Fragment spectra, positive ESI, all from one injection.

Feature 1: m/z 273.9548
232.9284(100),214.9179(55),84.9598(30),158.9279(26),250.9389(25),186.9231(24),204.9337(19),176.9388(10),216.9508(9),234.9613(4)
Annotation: Likely inorganic or metal-containing ion. Confidence 0.80. Retention time: 0.2 min.

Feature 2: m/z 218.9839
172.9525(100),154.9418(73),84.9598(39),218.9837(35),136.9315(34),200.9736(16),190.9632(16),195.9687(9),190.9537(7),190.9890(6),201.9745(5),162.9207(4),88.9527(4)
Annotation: Likely inorganic or metal-containing ion. Confidence 0.80. Retention time: 0.2 min.

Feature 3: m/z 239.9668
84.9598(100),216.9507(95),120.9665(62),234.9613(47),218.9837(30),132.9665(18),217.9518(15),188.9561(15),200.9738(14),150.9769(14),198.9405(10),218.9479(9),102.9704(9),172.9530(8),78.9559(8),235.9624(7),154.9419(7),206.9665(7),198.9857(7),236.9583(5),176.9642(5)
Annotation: Likely inorganic or metal-containing ion. Confidence 0.80. Retention time: 0.2 min.

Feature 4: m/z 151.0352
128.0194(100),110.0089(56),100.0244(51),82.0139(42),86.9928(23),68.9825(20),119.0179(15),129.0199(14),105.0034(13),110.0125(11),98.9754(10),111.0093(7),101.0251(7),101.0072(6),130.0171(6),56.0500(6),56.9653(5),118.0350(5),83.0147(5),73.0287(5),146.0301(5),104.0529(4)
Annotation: Reads as magnesium adduct ion (MgC5H7N2O2+). A better scan would help confirm this. Confidence 0.77. Retention time: 0.2 min.

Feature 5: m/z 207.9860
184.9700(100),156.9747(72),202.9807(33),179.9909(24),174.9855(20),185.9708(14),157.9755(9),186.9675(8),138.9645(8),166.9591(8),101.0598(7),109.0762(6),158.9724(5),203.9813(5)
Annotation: Likely inorganic or metal-containing ion. Confidence 0.80. Retention time: 0.2 min.

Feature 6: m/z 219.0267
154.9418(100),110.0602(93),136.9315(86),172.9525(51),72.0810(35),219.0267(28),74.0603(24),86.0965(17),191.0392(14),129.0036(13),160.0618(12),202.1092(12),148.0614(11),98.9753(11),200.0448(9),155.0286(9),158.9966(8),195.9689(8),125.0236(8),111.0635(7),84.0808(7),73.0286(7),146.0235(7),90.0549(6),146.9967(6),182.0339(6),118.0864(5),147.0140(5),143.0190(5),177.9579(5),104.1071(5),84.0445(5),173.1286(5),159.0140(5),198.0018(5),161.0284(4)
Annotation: By mass alone: 125.0236 C6H5O3+, 90.0549 C3H8NO2+, 74.0603 C3H8NO+, 73.0286 C3H5O2+. Formula: undetermined. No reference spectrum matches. Retention time: 0.3 min.

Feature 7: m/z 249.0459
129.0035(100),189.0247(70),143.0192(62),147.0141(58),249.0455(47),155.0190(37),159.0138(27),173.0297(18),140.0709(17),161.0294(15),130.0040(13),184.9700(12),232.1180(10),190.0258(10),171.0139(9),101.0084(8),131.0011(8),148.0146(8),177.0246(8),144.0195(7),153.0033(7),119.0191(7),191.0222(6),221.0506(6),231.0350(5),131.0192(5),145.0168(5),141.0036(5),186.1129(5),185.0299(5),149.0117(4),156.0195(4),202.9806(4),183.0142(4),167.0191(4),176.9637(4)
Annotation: Precursor loses C2H4O2 to 189.0247. Formula: undetermined. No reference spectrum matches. Retention time: 0.3 min.

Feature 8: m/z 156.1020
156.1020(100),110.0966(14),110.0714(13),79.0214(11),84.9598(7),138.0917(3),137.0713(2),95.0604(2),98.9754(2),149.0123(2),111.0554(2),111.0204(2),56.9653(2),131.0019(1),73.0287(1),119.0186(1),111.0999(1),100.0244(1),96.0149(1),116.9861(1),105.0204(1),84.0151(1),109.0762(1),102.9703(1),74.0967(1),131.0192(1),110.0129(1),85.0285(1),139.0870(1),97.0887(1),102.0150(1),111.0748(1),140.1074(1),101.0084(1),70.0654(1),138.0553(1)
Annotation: Ion C8H14NO2+, likely [M+H]+ of C8H13NO2; structure open. Retention time: 0.3 min.

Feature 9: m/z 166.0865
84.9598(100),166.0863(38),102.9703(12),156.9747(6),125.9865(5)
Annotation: Composition C9H12NO2+; not identified further. A better scan would help confirm this. Some main peaks are unassigned, so the spectrum may be mixed. Retention time: 0.3 min.

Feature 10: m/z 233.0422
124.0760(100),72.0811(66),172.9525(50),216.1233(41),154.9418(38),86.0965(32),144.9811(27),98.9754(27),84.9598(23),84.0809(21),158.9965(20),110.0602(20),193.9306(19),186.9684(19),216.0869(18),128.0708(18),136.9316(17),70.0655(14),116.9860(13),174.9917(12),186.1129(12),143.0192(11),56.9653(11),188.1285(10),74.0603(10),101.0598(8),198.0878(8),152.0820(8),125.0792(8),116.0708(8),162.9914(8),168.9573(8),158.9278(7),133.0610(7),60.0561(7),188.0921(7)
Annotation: By mass alone: 152.0820 C7H10N3O+, 128.0708 C6H10NO2+, 116.0708 C5H10NO2+, 84.0809 C5H10N+, 74.0603 C3H8NO+, 72.0811 C4H10N+, 70.0655 C4H8N+. Possible markers: 84.0809 (lysine or pipecolate immonium). Formula: undetermined. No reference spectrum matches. Retention time: 0.3 min.

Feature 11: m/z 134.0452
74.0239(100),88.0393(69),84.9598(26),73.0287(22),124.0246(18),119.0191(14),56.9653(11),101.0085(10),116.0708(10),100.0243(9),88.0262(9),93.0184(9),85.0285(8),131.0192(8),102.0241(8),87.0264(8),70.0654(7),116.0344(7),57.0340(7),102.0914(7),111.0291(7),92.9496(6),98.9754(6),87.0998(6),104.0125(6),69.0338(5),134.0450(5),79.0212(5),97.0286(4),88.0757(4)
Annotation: [M+H]+ of C4H7NO4; a weak lead is Aspartic acid, NC(CC(=O)O)C(=O)O or something close to it. Confidence 0.61. Retention time: 0.3 min.
Assigned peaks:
- m/z 134.0450 C4H8NO4+ (precursor)
- m/z 116.0344 C4H6NO3+ (H2O lost)
- m/z 93.0184 C2H5O4+ (C2H3N lost)
- m/z 88.0393 C3H6NO2+ (CH2O2 lost)
- m/z 74.0239 C2H4NO2+ (C2H4O2 lost)
- m/z 73.0287 C3H5O2+ (CH3NO2 lost)
- m/z 57.0340 C3H5O+ (CH3NO3 lost)
Possible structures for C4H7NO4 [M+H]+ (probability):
- 0.31 Aspartic acid, NC(CC(=O)O)C(=O)O
- 0.69 something else

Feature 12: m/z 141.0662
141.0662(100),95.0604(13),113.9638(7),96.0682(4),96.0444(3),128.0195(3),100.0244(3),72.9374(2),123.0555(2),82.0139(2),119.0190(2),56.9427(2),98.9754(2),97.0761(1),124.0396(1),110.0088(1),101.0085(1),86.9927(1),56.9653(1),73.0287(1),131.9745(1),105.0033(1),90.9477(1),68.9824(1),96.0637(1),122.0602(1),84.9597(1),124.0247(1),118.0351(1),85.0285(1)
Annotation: Ion C6H9N2O2+, likely [M+H]+ of C6H8N2O2; structure open. Confidence 0.76. Retention time: 0.3 min.
Assigned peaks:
- m/z 141.0662 C6H9N2O2+ (precursor)
- m/z 124.0396 C6H6NO2+ (NH3 lost)
- m/z 123.0555 C6H7N2O+ (H2O lost)
- m/z 97.0761 C5H9N2+ (CO2 lost)
- m/z 96.0444 C5H6NO+ (CH3NO lost)
- m/z 95.0604 C5H7N2+ (CH2O2 lost)
- m/z 85.0285 C4H5O2+ (C2H4N2 lost)
- m/z 73.0287 C3H5O2+ (C3H4N2 lost)

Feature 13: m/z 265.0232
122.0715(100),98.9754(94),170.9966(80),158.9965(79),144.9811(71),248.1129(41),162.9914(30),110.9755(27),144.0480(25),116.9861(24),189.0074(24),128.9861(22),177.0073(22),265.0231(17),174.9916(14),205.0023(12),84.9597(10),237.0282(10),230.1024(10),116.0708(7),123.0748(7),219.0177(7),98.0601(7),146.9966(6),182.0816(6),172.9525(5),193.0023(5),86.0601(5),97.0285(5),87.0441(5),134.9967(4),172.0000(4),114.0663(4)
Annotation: Reads as calcium adduct ion (CaC7H13O8+). A better scan would help confirm this. Confidence 0.90. Retention time: 0.3 min.

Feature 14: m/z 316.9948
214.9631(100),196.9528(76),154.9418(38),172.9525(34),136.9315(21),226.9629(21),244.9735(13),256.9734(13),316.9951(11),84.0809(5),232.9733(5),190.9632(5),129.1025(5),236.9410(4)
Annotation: Likely inorganic or metal-containing ion. Confidence 0.80. Retention time: 0.3 min.

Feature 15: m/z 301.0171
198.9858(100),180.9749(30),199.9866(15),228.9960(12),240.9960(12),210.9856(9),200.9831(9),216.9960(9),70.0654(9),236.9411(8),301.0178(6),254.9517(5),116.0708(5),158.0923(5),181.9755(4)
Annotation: Precursor loses C2H4O2 to 240.9960. By mass alone: 70.0654 C4H8N+. Formula: undetermined. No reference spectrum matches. Retention time: 0.3 min.

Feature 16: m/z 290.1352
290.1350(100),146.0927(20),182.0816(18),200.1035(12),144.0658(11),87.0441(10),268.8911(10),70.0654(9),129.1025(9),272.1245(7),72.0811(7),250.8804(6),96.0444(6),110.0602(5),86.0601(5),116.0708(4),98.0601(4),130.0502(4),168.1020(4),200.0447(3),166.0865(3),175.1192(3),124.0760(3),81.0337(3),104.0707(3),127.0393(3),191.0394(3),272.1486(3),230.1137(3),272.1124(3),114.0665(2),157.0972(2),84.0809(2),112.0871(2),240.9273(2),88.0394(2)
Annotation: Tentative composition C11H20N3O6+. A better scan would help confirm this. Confidence 0.76. Retention time: 0.3 min.
Assigned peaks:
- m/z 290.1350 C11H20N3O6+ (precursor)
- m/z 272.1245 C11H18N3O5+ (H2O lost)
- m/z 230.1137 C9H16N3O4+ (C2H4O2 lost)
- m/z 200.1035 C8H14N3O3+ (C3H6O3 lost)
- m/z 182.0816 C9H12NO3+ (C2H8N2O3 lost)
- m/z 168.1020 C9H14NO2+ (C2H6N2O4 lost)
- m/z 166.0865 C9H12NO2+ (C2H8N2O4 lost)
- m/z 157.0972 C7H13N2O2+ (C4H7NO4 lost)
- m/z 146.0927 C5H12N3O2+ (C6H8O4 lost)
- m/z 144.0658 C6H10NO3+ (C5H10N2O3 lost)
- m/z 130.0502 C5H8NO3+ (C6H12N2O3 lost)
- m/z 129.1025 C6H13N2O+ (C5H7NO5 lost)
- m/z 127.0393 C6H7O3+ (C5H13N3O3 lost)
- m/z 124.0760 C7H10NO+ (C4H10N2O5 lost)
- m/z 116.0708 C5H10NO2+ (C6H10N2O4 lost)
- m/z 114.0665 C4H8N3O+ (C7H12O5 lost)
- m/z 112.0871 C5H10N3+ (C6H10O6 lost)
- m/z 110.0602 C6H8NO+ (C5H12N2O5 lost)
- m/z 104.0707 C4H10NO2+ (C7H10N2O4 lost)
- m/z 98.0601 C5H8NO+ (C6H12N2O5 lost)
- m/z 96.0444 C5H6NO+ (C6H14N2O5 lost)
- m/z 88.0394 C3H6NO2+
- m/z 87.0441 C4H7O2+
- m/z 86.0601 C4H8NO+
- m/z 84.0809 C5H10N+
- m/z 81.0337 C5H5O+
- m/z 72.0811 C4H10N+
- m/z 70.0654 C4H8N+

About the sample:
Organism or sample type: Homo sapiens
Instrument: Q Exactive
Study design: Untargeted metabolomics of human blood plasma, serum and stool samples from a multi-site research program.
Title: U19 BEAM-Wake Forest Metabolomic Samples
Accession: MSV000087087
